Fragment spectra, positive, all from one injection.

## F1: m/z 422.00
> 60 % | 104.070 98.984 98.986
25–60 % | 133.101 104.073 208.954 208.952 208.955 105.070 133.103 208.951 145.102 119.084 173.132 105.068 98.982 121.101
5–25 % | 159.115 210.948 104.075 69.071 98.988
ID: Likely inorganic or metal-containing ion. This scan alone may not settle the call. Eluted at 15.4 min.

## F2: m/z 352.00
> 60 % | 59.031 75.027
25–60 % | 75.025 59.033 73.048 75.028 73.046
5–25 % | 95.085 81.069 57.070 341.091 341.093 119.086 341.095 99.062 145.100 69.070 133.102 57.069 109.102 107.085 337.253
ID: Small ions: 119.086 C9H11+, 69.070 C5H9+, 57.070 C4H9+. Eluted at 15.6 min.

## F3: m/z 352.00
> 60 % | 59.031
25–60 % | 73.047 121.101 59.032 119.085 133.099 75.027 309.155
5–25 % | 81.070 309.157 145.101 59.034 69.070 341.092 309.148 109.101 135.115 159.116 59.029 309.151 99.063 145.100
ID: Small ions: 119.085 C9H11+, 81.070 C6H9+, 69.070 C5H9+. Eluted at 15.2 min.

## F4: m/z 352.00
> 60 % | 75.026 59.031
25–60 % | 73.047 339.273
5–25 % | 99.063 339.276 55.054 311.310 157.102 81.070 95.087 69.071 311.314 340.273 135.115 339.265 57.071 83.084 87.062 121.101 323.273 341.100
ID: Small ions: 81.070 C6H9+, 55.054 C4H7+. Eluted at 16.7 min.

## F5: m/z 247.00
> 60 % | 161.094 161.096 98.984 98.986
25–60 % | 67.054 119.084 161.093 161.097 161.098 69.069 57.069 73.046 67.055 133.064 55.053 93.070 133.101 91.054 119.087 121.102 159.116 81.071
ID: Unassigned. Eluted at 16.0 min.

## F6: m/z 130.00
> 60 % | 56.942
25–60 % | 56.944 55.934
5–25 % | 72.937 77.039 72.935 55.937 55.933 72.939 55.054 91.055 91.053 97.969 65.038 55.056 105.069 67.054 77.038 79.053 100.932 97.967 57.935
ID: Unknown. Eluted at 16.0 min.

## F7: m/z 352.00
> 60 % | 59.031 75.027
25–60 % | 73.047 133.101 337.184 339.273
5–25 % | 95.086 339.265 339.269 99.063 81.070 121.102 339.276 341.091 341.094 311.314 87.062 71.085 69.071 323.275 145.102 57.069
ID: Small ions: 95.086 C7H11+, 81.070 C6H9+. Eluted at 16.1 min.

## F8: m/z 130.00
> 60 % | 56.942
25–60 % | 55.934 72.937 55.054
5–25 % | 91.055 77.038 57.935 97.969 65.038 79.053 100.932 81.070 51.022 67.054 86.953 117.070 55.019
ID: Unknown. Eluted at 15.5 min.

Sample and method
Organism listed for the study: Water
Sample: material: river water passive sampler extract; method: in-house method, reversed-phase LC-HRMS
